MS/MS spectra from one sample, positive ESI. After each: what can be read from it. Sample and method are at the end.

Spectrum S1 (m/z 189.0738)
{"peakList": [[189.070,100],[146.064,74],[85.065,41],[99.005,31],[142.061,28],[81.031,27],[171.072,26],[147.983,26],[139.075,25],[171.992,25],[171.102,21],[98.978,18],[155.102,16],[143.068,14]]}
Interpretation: Best ion formula, uncertain: C11H10NO2+. What was isolated is the M+1 isotope of that ion. tR 0.8 min.

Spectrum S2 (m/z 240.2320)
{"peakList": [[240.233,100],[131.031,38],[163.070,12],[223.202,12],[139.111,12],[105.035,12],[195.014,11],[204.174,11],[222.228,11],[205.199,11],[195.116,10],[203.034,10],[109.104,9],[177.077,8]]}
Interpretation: Best ion formula, uncertain: C15H30NO+. This scan alone may not settle the call. tR 1.1 min.

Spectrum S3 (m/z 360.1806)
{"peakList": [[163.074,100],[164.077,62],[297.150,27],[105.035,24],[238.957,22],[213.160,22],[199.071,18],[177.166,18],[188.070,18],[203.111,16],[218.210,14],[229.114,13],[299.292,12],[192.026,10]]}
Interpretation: C20H26NO5+; most likely C20H25NO5 as [M+H]+. No structure assigned. Much of the strong signal is not assigned to this ion. tR 1.2 min.

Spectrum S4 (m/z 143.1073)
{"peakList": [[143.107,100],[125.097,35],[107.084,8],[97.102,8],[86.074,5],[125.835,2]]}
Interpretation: Assigned ions: 125.097 C8H13O+, 107.084 C8H11+, 97.102 C7H13+. C8H15O2+; most likely C8H14O2 as [M+H]+. No structure assigned. (p = 0.85). tR 1.5 min.
Possible structures for C8H14O2 [M+H]+ (probability): gamma-Octanolactone, CCCCC1CCC(=O)O1 0.14; 3,4,4-trimethyloxan-2-one, CC1C(=O)OCCC1(C)C 0.05; 6,7-dimethyloxepan-2-one, CC1CCCC(=O)OC1C 0.05; 5,5,6-trimethyloxan-2-one, CC1OC(=O)CCC1(C)C 0.04; 3-methyl-4-(2-methylpropyl)oxetan-2-one, CC(C)CC1OC(=O)C1C 0.04; something else 0.68

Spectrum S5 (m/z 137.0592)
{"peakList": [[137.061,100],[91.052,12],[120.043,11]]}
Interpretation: Best ion formula, uncertain: C8H9O2+. This scan alone may not settle the call. tR 2.2 min.

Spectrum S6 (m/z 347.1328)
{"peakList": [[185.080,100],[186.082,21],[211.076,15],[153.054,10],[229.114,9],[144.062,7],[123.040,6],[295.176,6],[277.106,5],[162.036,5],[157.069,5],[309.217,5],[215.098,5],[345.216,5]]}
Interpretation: Main product ions: 211.076 C14H11O2+, 153.054 C8H9O3+. Best ion formula, uncertain: C15H23O9+. Possibly formed in the source. tR 2.2 min.

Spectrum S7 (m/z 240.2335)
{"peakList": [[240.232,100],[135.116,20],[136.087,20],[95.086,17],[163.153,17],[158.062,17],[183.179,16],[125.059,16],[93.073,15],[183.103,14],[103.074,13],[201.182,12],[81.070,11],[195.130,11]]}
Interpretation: Best ion formula, uncertain: C15H30NO+. This scan alone may not settle the call. Much of the strong signal is not assigned to this ion. tR 2.5 min.

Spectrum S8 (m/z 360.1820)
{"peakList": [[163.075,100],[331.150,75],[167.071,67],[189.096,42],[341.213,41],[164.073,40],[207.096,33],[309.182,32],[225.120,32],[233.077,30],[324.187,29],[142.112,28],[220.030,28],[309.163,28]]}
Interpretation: Best ion formula, uncertain: C20H26NO5+. This scan alone may not settle the call. Much of the strong signal is not assigned to this ion. tR 2.5 min.

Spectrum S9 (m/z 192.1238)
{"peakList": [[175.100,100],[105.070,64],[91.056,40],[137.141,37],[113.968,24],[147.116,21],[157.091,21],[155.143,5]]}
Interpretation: Best ion formula, uncertain: C9H14N5+. (p = 0.52). tR 2.7 min.

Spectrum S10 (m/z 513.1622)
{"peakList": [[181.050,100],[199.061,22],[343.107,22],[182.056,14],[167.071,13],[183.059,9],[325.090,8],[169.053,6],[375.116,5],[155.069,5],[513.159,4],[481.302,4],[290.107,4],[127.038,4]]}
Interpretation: C23H29O13+; most likely C23H28O13 as [M+H]+. No structure assigned. This scan alone may not settle the call. (p = 0.74). tR 2.9 min.
Possible structures for C23H28O13 [M+H]+ (probability): COc1cc(C(=O)OCC2OC(Oc3cc(O)c(OC)c(OC)c3)C(O)C(O)C2O)cc(OC)c1O 0.14; COc1cc(O)cc(OC)c1OC1OC(COC(=O)c2c(OC)cc(O)cc2OC)C(O)C(O)C1O 0.12; COc1cc(C(=O)OCC2OC(Oc3c(OC)cc(O)cc3OC)C(O)C(O)C2O)cc(OC)c1O 0.03; something else 0.71

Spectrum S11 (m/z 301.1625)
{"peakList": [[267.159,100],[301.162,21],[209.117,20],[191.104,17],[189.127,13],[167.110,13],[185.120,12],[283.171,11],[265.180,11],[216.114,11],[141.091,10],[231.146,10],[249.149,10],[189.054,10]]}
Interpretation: Best ion formula, uncertain: C15H25O6+. Another ion of the same compound would help confirm this. tR 3.1 min.

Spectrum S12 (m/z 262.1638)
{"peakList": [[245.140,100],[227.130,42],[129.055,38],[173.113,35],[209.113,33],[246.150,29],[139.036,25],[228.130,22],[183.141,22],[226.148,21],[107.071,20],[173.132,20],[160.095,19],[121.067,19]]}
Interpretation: Best ion formula, uncertain: C12H24NO5+. Much of the strong signal is not assigned to this ion. tR 3.2 min.

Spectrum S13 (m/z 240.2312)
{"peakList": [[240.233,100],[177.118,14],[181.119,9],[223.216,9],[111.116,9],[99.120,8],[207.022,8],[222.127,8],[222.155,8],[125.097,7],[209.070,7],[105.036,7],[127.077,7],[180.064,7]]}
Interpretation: Best ion formula, uncertain: C15H30NO+. This scan alone may not settle the call. tR 3.5 min.

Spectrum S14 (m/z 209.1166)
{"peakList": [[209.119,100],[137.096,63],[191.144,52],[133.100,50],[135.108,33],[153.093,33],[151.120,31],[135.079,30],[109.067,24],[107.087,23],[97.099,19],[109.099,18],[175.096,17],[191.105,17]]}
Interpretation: Best ion formula, uncertain: C12H17O3+. This scan alone may not settle the call. Much of the strong signal is not assigned to this ion. tR 3.6 min.

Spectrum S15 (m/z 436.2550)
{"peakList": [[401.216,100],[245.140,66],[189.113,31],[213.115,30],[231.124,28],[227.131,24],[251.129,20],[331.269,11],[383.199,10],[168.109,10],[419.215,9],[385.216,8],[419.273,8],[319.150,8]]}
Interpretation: Best ion formula, uncertain: C20H38NO9+. Another ion of the same compound would help confirm this. (p = 0.64). tR 4.1 min.

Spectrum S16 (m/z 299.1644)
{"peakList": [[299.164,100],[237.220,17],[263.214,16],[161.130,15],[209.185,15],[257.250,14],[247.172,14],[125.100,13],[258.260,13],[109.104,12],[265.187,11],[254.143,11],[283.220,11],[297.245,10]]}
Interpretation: Best ion formula, uncertain: C19H23O3+. This scan alone may not settle the call. Much of the strong signal is not assigned to this ion. tR 4.4 min.

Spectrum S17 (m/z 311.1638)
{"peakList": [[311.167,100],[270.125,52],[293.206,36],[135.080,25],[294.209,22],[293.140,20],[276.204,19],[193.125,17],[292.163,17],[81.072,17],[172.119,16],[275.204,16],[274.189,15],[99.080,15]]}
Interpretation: Best ion formula, uncertain: C20H23O3+. Much of the strong signal is not assigned to this ion. tR 4.5 min.

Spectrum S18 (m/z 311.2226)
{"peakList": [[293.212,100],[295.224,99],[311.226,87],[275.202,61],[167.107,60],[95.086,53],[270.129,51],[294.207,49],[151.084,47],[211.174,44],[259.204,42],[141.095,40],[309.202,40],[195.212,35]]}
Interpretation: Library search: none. Formula: undetermined. Precursor loses H2O to 293.212, 2 H2O to 275.202. Low-mass fragments fit 95.086 C7H11+. tR 4.5 min.

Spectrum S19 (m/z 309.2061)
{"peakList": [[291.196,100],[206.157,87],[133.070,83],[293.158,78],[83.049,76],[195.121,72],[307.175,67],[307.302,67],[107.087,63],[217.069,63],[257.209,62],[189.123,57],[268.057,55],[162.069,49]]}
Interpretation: Best ion formula, uncertain: C18H29O4+. This scan alone may not settle the call. tR 4.6 min.

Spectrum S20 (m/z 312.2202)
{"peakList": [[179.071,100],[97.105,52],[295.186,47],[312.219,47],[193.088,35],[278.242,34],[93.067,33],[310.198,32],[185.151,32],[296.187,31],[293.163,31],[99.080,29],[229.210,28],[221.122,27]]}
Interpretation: Best ion formula, uncertain: C14H34NO4S+. Another ion of the same compound would help confirm this. Much of the strong signal is not assigned to this ion. tR 4.7 min.

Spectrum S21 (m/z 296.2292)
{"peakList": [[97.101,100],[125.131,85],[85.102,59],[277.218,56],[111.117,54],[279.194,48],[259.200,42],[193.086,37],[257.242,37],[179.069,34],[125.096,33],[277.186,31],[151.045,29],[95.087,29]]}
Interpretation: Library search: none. Formula: undetermined. Low-mass fragments fit 111.117 C8H15+, 97.101 C7H13+, 85.102 C6H13+. tR 4.8 min.

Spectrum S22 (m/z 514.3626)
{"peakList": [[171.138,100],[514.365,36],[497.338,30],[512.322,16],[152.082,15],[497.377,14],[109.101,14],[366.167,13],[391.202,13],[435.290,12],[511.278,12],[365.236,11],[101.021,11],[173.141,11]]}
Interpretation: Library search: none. Ranked ion formulas (unconfirmed): C30H48N3O4+ (score 0.33, explains 72%). Precursor loses NH3 to 497.338. tR 5.0 min.

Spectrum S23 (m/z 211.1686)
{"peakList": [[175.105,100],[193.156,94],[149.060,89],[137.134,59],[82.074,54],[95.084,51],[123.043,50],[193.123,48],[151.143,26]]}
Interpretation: C13H23O2+; most likely C13H22O2 as [M+H]+. No structure assigned. Much of the strong signal is not assigned to this ion. tR 5.0 min.

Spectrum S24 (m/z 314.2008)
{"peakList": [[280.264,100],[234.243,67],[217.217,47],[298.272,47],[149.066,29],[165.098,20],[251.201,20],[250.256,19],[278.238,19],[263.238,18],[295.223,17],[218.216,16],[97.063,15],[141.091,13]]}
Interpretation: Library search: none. Formula: undetermined. Precursor loses SO3 to 234.243. tR 5.0 min.

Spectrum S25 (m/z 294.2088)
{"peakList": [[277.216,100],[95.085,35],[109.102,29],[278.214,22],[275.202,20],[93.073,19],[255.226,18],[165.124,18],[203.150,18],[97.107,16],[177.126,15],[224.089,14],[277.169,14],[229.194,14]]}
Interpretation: Best ion formula, uncertain: C14H32NO3S+. Another ion of the same compound would help confirm this. Much of the strong signal is not assigned to this ion. tR 5.1 min.

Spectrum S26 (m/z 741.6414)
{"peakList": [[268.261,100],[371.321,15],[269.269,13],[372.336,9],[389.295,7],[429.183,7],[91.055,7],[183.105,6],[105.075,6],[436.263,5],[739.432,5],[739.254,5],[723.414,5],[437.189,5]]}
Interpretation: Best ion formula, uncertain: C42H85N4O6+. This scan alone may not settle the call. (p = 0.77). tR 5.3 min.
Possible structures for C21H42N2O3 [2M+H]+ (probability): Myristamidopropyl betaine, CCCCCCCCCCCCCC(=O)NCCC[N+](C)(C)CC(=O)[O-] 0.30; something else 0.70

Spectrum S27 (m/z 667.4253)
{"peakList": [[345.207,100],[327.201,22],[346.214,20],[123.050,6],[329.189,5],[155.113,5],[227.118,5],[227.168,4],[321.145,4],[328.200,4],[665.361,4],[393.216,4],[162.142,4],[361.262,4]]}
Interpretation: Best ion formula, uncertain: C32H68NaO8S2+. Another ion of the same compound would help confirm this. (p = 0.89). tR 5.3 min.

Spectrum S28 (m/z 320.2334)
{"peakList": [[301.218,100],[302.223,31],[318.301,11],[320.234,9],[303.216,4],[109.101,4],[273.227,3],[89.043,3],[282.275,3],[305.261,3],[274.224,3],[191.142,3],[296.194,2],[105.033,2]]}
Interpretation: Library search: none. Ranked ion formulas (unconfirmed): C16H35NO3P+ (score 0.10, explains 48%). tR 5.4 min.

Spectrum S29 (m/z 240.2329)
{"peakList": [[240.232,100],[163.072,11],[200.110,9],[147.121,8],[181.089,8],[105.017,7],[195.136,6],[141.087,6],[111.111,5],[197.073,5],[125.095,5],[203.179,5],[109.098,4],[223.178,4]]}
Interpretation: Best ion formula, uncertain: C15H30NO+. This scan alone may not settle the call. tR 5.5 min.

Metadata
Organism: Homo sapiens
Instrument: maXis
Preparation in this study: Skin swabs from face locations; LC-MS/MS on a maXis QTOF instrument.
Material: facial skin swab
Time: day 1, 24 hours after first use
Treatment: Colgate facial cleanser
Dataset: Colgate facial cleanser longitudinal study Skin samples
